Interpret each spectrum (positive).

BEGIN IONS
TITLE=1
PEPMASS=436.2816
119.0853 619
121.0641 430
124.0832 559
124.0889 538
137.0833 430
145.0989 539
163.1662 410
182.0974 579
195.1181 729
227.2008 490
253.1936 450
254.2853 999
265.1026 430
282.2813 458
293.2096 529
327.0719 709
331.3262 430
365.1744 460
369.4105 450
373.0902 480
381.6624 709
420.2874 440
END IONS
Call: Composition C21H43NO6P+; not identified further. Another ion of the same compound would help confirm this. RT = 121 s Energy setting: 15.

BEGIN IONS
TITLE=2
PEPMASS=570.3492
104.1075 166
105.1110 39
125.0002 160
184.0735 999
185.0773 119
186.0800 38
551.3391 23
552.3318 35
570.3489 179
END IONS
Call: Best ion formula, uncertain: C30H51NO7P+. What was isolated is the M+2 isotope of that ion. Confidence 0.54. RT = 202 s Energy setting: 15.

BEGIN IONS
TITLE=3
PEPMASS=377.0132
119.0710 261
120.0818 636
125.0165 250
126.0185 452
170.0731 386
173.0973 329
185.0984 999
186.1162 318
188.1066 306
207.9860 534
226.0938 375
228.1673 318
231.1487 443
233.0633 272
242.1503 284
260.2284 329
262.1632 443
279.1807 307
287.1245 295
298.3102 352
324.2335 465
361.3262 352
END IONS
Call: By mass alone: 126.0185 C5H4NO3+, 120.0818 C8H10N+, 119.0710 C5H11O3+. Possible markers: 120.0818 (phenylalanine immonium). No confident formula. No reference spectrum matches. RT = 599 s Energy setting: 15.

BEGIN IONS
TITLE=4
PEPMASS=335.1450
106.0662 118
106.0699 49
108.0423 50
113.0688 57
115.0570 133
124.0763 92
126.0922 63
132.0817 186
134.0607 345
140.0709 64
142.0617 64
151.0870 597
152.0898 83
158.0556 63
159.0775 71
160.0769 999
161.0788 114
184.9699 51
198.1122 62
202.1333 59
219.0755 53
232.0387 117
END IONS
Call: By mass alone: 132.0817 C9H10N+, 126.0922 C7H12NO+, 124.0763 C7H10NO+, 106.0662 C7H8N+. No confident formula. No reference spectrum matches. RT = 662 s Energy setting: 15.

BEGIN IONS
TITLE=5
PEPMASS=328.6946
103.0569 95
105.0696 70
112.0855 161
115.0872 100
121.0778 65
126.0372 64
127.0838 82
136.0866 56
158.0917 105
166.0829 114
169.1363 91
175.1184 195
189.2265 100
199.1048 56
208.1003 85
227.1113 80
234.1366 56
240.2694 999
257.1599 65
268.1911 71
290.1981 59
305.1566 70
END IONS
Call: By mass alone: 115.0872 C5H11N2O+, 105.0696 C8H9+. No confident formula. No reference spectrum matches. RT = 813 s Energy setting: 15.

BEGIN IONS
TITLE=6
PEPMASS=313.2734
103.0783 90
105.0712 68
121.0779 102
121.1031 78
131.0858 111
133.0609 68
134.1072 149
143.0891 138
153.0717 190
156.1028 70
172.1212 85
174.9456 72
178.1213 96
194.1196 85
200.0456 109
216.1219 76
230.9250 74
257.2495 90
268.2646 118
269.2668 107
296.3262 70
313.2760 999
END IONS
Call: Best ion formula, uncertain: C19H37O3+. Possibly formed in the source. RT = 122 s Energy setting: 15.

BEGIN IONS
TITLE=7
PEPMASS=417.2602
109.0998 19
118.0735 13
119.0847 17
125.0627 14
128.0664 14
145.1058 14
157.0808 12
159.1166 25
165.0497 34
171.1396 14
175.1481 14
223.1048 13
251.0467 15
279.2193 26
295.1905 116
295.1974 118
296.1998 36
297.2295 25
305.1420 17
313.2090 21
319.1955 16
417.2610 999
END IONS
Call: By mass alone: 159.1166 C12H15+. No confident formula. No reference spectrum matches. RT = 101 s Energy setting: 15.

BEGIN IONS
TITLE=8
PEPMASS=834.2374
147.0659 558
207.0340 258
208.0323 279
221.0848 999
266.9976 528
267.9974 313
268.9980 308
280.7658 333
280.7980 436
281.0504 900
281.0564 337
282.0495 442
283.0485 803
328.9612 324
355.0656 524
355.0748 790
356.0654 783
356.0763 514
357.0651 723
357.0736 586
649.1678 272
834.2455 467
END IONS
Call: Likely siloxane background ion. Confidence 0.95. RT = 48 s Energy setting: 15.

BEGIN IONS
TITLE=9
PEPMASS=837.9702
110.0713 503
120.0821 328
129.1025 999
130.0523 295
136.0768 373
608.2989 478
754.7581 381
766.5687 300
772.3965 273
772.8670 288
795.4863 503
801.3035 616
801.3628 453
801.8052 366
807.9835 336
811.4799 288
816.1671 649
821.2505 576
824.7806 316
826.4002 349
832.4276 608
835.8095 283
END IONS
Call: By mass alone: 136.0768 C8H10NO+, 120.0821 C8H10N+, 110.0713 C5H8N3+. Possible markers: 136.0768 (tyrosine immonium), 120.0821 (phenylalanine immonium), 110.0713 (histidine immonium). No confident formula. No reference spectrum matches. The spectrum may be mixed. RT = 823 s Energy setting: 15.

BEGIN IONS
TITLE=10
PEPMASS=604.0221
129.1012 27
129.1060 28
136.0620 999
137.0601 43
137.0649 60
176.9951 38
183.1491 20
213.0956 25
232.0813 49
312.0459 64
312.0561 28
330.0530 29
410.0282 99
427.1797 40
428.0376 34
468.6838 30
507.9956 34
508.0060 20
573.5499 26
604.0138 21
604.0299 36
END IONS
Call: Best ion formula, uncertain: C15H21N5O15P3+. Confidence 0.58. RT = 734 s Energy setting: 15.
Fragment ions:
  136.0620 C5H6N5+
  604.0299 C15H21N5O15P3+ (precursor)
Chance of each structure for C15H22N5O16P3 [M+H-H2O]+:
  ADP-ribose 1"-2" cyclic phosphate, Nc1ncnc2c1ncn2C1OC(COP(=O)(O)OP(=O)(O)OCC2OC3OP(=O)(O)OC3C2O)C(O)C1O 0.10
  none of these 0.90

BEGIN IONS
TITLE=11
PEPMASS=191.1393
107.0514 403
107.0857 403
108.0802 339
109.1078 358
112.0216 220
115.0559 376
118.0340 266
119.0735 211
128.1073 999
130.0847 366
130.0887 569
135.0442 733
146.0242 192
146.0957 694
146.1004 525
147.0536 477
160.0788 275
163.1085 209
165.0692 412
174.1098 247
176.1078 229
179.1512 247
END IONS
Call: Precursor loses C2H4 to 163.1085. By mass alone: 163.1085 C6H15N2O3+. No confident formula. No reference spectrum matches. RT = 514 s Energy setting: 15.

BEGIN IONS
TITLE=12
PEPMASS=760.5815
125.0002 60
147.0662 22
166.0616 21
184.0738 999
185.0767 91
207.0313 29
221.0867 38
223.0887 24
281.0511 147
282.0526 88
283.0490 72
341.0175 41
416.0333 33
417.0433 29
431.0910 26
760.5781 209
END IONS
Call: C42H83NO8P+; most likely C42H82NO8P as [M+H]+. No structure assigned. Confidence 0.91. The spectrum may be mixed. RT = 514 s Energy setting: 15.
Fragment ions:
  125.0002 C2H6O4P+
  184.0738 C5H15NO4P+

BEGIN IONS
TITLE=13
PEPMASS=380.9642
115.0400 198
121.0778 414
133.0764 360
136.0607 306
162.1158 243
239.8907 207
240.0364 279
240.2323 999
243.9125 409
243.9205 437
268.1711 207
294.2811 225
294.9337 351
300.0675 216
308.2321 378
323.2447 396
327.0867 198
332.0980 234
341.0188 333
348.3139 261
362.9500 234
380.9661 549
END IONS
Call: By mass alone: 133.0764 C8H9N2+, 115.0400 C5H7O3+. No confident formula. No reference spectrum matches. RT = 564 s Energy setting: 15.

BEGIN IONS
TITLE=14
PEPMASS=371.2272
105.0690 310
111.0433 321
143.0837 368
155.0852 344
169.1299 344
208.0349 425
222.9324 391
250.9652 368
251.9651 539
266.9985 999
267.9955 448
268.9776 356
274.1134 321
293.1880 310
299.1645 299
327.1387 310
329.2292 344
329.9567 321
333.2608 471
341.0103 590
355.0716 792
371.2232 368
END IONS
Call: By mass alone: 155.0852 C12H11+. No confident formula. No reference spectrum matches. RT = 134 s Energy setting: 15.

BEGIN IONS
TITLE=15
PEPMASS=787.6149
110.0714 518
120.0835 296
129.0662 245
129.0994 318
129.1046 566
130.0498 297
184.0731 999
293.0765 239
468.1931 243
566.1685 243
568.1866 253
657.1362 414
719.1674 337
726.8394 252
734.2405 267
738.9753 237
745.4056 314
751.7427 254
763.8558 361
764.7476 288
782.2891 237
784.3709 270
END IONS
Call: By mass alone: 130.0498 C5H8NO3+, 129.0662 C5H9N2O2+, 110.0714 C5H8N3+. Possible markers: 110.0714 (histidine immonium). No confident formula. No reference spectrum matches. The spectrum may be mixed. RT = 819 s Energy setting: 15.

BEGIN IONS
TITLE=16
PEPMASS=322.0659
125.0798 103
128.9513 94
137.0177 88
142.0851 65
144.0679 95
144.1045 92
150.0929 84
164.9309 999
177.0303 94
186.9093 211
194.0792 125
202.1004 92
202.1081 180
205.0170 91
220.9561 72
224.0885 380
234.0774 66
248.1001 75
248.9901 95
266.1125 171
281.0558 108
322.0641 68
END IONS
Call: C9H18NNaO8P+; most likely C9H18NO8P as [M+Na]+. No structure assigned. Some main peaks are unassigned, so the spectrum may be mixed. RT = 674 s Energy setting: 15.

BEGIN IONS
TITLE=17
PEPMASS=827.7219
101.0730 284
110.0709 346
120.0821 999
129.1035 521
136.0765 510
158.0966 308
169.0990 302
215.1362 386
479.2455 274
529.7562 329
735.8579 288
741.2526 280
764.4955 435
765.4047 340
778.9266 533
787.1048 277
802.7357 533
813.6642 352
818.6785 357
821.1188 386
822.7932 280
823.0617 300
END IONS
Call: By mass alone: 158.0966 C11H12N+, 136.0765 C8H10NO+, 129.1035 C6H13N2O+, 110.0709 C5H8N3+. Possible markers: 136.0765 (tyrosine immonium), 110.0709 (histidine immonium). No confident formula. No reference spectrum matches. The spectrum may be mixed. RT = 772 s Energy setting: 15.

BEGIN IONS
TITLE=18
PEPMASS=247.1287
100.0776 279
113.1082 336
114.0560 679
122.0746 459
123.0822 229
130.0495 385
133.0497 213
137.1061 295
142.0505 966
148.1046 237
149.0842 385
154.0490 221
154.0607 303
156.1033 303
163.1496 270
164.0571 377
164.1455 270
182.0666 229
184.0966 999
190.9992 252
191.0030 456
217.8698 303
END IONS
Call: By mass alone: 156.1033 C8H14NO2+, 142.0505 C6H8NO3+, 130.0495 C5H8NO3+, 114.0560 C5H8NO2+, 113.1082 C6H13N2+. No confident formula. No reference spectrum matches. RT = 603 s Energy setting: 15.

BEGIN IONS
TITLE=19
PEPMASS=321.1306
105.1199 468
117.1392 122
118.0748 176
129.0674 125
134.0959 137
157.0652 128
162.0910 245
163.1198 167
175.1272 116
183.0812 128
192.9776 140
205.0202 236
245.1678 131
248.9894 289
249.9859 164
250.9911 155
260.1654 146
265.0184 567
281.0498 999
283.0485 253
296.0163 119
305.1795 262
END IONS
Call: By mass alone: 117.1392 C6H17N2+. No confident formula. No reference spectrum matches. RT = 172 s Energy setting: 15.

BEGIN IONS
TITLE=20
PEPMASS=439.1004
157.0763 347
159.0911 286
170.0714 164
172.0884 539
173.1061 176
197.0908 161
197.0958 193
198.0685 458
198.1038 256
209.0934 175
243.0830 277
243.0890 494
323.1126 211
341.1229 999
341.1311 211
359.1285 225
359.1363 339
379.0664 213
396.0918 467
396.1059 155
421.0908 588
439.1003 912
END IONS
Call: Precursor loses H2O to 421.0908, HPO3 to 359.1363. Candidate ion formulas, none certain: C17H20N4O8P+, score 0.81. Top candidate: [M+H]+ of C17H19N4O8P. If C17H20N4O8P+: fragments: 421.0908 C17H18N4O7P+, 359.1363 C17H19N4O5+, 198.1038 C12H12N3+, 170.0714 C10H8N3+, 157.0763 C10H9N2+. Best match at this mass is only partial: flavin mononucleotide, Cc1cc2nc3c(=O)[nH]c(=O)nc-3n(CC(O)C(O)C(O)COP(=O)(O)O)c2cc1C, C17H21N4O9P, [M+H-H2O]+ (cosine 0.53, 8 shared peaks). RT = 615 s Energy setting: 15.

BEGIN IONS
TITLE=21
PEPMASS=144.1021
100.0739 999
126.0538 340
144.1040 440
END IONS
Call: Best ion formula, uncertain: C7H14NO2+. A better scan would help confirm this. Some main peaks are unassigned, so the spectrum may be mixed. RT = 810 s Energy setting: 15.

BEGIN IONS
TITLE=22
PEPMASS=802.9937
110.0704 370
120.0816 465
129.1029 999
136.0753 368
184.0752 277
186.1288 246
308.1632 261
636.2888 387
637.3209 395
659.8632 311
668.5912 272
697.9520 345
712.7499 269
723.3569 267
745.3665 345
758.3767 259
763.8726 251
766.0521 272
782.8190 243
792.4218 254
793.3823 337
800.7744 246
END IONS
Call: By mass alone: 129.1029 C6H13N2O+, 120.0816 C8H10N+. Possible markers: 120.0816 (phenylalanine immonium). No confident formula. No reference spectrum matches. The spectrum may be mixed. RT = 846 s Energy setting: 15.

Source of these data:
MS platform: Waters SYNAPT G2-S
